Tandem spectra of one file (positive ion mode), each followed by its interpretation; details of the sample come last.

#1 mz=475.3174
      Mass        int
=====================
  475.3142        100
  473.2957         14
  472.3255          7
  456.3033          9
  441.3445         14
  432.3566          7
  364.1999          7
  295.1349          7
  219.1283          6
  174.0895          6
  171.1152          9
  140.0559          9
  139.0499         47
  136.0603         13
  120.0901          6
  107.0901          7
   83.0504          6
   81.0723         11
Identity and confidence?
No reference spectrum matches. No confident formula. Low-mass fragments fit 139.0499 C6H7N2O2+. Observed at 307 s.

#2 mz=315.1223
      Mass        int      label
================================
  150.0628         11
  149.0595        100  C9H9O2+
  105.0332         10   C7H5O+
Identity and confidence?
Tentatively Diethylene glycol dibenzoate, O=C(OCCOCCOC(=O)c1ccccc1)c1ccccc1 (C18H18O5, [M+H]+). Confidence 0.62. Observed at 317 s.
Possible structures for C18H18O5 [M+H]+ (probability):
  Diethylene glycol dibenzoate, O=C(OCCOCCOC(=O)c1ccccc1)c1ccccc1, p=0.62
  not listed, p=0.38

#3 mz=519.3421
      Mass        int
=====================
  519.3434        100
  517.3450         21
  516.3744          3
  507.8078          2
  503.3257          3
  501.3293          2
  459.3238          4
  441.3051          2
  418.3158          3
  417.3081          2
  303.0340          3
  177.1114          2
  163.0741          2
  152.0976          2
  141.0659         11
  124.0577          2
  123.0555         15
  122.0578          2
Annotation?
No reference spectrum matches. No confident formula. Mass differences fit H2O to 501.3293. Observed at 311 s.

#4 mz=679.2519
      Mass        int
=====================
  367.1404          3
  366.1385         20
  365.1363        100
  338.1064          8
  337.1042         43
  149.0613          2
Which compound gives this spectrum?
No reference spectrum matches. Formula candidates: C26H44N2NaO17+ 0.13. Observed at 323 s.

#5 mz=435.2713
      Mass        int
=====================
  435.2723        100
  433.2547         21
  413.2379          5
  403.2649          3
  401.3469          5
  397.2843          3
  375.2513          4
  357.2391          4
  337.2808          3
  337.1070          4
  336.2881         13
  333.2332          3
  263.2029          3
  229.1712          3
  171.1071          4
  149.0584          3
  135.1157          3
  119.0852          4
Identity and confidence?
Best ion formula, uncertain: C23H40NaO6+. This spectrum alone may not be enough to confirm it. Observed at 314 s.

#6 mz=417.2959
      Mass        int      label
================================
  417.2981         11 precursor
  415.3050          9
  415.2703          5
  400.3336          6
  400.2841          9
  399.2881         47
  313.2573         11
  312.2509        100 C18H34NO3+
  284.2578          8 C17H34NO2+
  266.2518          9
  238.2275         12
  237.2208         24 C16H29O+
  163.0737         18
  146.0645          6
  145.0600         39 C5H9N2O3+
  116.0347         14 C4H6NO3+
  111.1184          6
  106.0480         30
Which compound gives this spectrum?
Best ion formula, uncertain: C21H41N2O6+. A better scan would help confirm this. Confidence 0.81. Observed at 332 s.

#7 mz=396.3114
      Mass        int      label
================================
  396.3109         35 precursor
  378.2949          4
  238.2307          3
  237.2394         16
  236.2374        100 C16H30N+
  236.1818          2
  149.1336          2
  137.1336          4
  135.1211          3
  121.1001          5   C9H13+
  119.0866          2
  109.1021          5
   99.1205          2
   95.0859          2
   81.0679          3
   81.0360          2
Best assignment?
Ion formula C23H42NO4+; adduct and structure open. A better scan would help confirm this. Confidence 0.92. Observed at 305 s.

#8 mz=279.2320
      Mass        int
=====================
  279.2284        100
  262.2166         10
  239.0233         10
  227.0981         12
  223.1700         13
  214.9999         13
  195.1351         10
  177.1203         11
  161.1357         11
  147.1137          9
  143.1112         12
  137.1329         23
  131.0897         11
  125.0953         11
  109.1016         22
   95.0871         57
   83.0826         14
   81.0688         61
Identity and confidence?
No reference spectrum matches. No confident formula. Mass differences fit C4H8 to 223.1700. Low-mass fragments fit 81.0688 C6H9+. Observed at 332 s.

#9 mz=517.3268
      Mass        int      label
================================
  517.3273        100 precursor
  515.3368          3
  514.3311          2
  415.3015          2
  337.1310          1
  312.2641          1
  281.2257          1  C21H29+
  245.1957          1
  163.1483          1  C12H19+
  163.0757          1 C10H11O2+
  140.0565          2
  139.0500         25 C6H7N2O2+
  136.0619          2
  135.1156          1  C10H15+
  121.0380          7
  104.0419          1
  103.0394          2  C4H7O3+
   79.0517          1
What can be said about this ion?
Best ion formula, uncertain: C29H45N2O6+. Confidence 0.55. Observed at 331 s.

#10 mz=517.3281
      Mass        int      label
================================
  517.3260        100 precursor
  515.3748          3
  515.3362          2
  515.2937          3
  514.3408          2
  476.3191          1
  459.2497          1
  457.3018          2
  416.2988          2
  415.2904          2
  293.1044          1
  149.0576          3
  149.0191          1 C3H5N2O5+
  140.0512          3
  139.0506         24 C6H7N2O2+
  122.0451          1
  121.0389          7 C6H5N2O+
  105.0344          2
Annotation?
Best ion formula, uncertain: C29H45N2O6+. A better scan would help confirm this. Confidence 0.81. Observed at 330 s.

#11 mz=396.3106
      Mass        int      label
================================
  396.3092         23 precursor
  394.2907          2
  379.3172          3
  364.7221          2
  336.2854          5
  318.2458          2
  317.2431          3
  244.9390          2
  237.2380         17
  236.2374        100 C16H30N+
  219.2163          3
  157.0944          2
  149.1334          5
  135.1163          3
  121.1005          6   C9H13+
   81.0696          5    C6H9+
Identity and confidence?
Ion formula C23H42NO4+; adduct and structure open. A better scan would help confirm this. Confidence 0.92. Observed at 302 s.

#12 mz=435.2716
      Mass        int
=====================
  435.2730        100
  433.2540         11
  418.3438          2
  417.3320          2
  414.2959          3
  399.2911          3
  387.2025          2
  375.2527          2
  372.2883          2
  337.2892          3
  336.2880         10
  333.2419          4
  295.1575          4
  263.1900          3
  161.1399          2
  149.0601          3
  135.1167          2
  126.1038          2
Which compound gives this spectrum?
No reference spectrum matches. No confident formula. Low-mass fragments fit 161.1399 C6H17N4O+, 135.1167 C10H15+. Observed at 313 s.

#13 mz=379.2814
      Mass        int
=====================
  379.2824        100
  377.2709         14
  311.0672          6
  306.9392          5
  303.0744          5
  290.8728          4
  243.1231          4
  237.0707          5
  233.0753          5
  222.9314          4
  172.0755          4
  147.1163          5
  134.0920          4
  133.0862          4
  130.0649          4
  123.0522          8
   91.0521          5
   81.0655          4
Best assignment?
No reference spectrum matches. No confident formula. Low-mass fragments fit 147.1163 C11H15+, 133.0862 C6H13O3+, 130.0649 C9H8N+. Often a marker: 133.0862 (polyethylene glycol unit), 130.0649 (indole methylene); isomers are possible. Observed at 313 s.

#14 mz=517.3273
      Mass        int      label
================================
  517.3280        100 precursor
  515.3370          4
  515.2892          3
  501.3205          2
  481.3523          4
  457.3054          6 C27H41N2O4+ (C2H4O2 lost)
  337.1051          2
  293.1012          2 C15H17O6+
  184.0739          3
  149.0611          7
  140.0533          3
  139.0502         35 C6H7N2O2+
  135.1133          3
  121.1006          3   C9H13+
  121.0388          7 C6H5N2O+
  103.0395          3  C4H7O3+
   91.0533          3    C7H7+
   81.0710          3
What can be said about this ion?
Best ion formula, uncertain: C29H45N2O6+. Confidence 0.55. Observed at 328 s.

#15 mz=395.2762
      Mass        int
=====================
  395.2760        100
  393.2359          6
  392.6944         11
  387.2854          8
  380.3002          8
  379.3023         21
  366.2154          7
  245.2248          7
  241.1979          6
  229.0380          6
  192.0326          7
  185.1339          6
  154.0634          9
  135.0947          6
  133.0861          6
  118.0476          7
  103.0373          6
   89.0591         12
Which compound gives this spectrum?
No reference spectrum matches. No confident formula. Low-mass fragments fit 133.0861 C6H13O3+, 89.0591 C4H9O2+. Often a marker: 133.0861 (polyethylene glycol unit), 89.0591 (polyethylene glycol unit); isomers are possible. Observed at 336 s.

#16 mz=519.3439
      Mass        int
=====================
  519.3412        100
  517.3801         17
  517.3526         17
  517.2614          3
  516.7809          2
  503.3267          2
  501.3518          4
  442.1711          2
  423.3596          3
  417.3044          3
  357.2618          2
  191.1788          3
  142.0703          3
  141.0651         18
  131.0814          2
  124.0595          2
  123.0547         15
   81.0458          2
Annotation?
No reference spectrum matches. No confident formula. Low-mass fragments fit 141.0651 C6H9N2O2+, 131.0814 C5H11N2O2+. Observed at 312 s.

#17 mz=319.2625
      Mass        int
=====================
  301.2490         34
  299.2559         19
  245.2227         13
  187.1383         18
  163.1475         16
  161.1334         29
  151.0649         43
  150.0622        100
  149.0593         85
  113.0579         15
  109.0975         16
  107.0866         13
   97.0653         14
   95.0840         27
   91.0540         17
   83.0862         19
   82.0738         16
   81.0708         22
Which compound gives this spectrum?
Best ion formula, uncertain: C21H35O2+. Another ion of the same compound would help confirm this. Observed at 321 s.

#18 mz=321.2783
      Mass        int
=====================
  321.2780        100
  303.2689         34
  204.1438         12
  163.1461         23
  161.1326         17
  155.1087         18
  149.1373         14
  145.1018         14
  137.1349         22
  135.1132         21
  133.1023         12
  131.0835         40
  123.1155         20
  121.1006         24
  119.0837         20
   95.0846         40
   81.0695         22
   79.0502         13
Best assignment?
Ion formula C21H37O2+; adduct and structure open. Observed at 312 s.

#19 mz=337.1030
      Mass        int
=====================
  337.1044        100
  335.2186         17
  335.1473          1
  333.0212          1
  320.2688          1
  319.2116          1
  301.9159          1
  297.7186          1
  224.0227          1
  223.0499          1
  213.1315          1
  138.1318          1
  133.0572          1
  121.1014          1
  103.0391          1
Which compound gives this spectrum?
Best ion formula, uncertain: C18H18NaO5+. Another ion of the same compound would help confirm this. Observed at 311 s.

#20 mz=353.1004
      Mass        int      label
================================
  353.0969         57 precursor
  316.2163          3
  261.2204          9
  252.1387          3
  236.0906          3
  234.0809         14
  233.0787        100 C11H14NaO4+
  199.1423          3
  193.1199          3
  181.0855          3
  163.1437          5
  149.1057          4
  149.0589         10  C9H9O2+
  121.1003          4   C9H13+
  111.0871          3
   93.0697          3
   84.0834          4
   79.0533          4
What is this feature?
C18H18NaO6+; most likely C18H18O6 as [M+Na]+. No structure assigned. A better scan would help confirm this. Confidence 0.83. Observed at 328 s.
Possible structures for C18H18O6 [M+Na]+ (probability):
  O=C(OCCOCCOC(=O)c1ccccc1O)c1ccccc1 (in silico), p=0.18
  not listed, p=0.82

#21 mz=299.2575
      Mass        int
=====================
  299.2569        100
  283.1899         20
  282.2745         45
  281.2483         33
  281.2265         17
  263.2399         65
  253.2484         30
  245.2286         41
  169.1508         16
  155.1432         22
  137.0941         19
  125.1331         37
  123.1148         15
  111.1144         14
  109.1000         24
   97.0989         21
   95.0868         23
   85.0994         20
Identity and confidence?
Ion formula C18H35O3+; adduct and structure open. Observed at 327 s.

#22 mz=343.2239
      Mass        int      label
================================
  343.2239        100 precursor
  340.0345          1
  334.7185          1
  309.2415          1
  307.2361          1
  230.1041          1
  213.1165          1
  192.1146          1
  164.0782          2
  163.0755         15 C10H11O2+
  137.1297          1
  135.0009          1
  128.1001          1
  127.8404          1
  105.0324          4   C7H5O+
   98.9791          1
   95.0862          1
   81.0670          1
Identity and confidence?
[M+Na]+ of C20H32O3, probably Grindelic acid, CC1=CCC2C(C)(C)CCCC2(C)C12CCC(C)(CC(=O)O)O2. A better scan would help confirm this. Confidence 0.74. Observed at 343 s.
Possible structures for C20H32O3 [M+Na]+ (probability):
  Grindelic acid, CC1=CCC2C(C)(C)CCCC2(C)C12CCC(C)(CC(=O)O)O2, p=0.74
  not listed, p=0.26

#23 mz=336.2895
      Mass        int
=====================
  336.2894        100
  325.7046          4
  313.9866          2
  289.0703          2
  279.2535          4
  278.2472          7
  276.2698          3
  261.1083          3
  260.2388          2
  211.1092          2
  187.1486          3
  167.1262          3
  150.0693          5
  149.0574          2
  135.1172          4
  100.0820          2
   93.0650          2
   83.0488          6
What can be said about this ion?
Best ion formula, uncertain: C21H38NO2+. Observed at 302 s.

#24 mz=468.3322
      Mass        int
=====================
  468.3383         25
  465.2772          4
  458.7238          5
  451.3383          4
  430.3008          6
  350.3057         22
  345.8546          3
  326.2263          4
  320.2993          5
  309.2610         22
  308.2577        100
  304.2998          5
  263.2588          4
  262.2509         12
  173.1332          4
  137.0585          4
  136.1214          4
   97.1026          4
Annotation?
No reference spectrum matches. No confident formula. Observed at 309 s.

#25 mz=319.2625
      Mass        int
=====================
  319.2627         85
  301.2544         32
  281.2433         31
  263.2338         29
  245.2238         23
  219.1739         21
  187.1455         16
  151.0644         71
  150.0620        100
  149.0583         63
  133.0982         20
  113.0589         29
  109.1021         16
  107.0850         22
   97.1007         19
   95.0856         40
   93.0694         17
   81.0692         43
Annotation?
Best ion formula, uncertain: C21H35O2+. Another ion of the same compound would help confirm this. Observed at 320 s.

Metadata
Sample origin: Homo sapiens
MS platform: maXis
Study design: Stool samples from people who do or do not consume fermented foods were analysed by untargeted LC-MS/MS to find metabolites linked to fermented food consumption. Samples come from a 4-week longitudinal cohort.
Run details: material: feces
Study: Danone fermentation study
Keywords: fecal, fermentation, fermented foods
MassIVE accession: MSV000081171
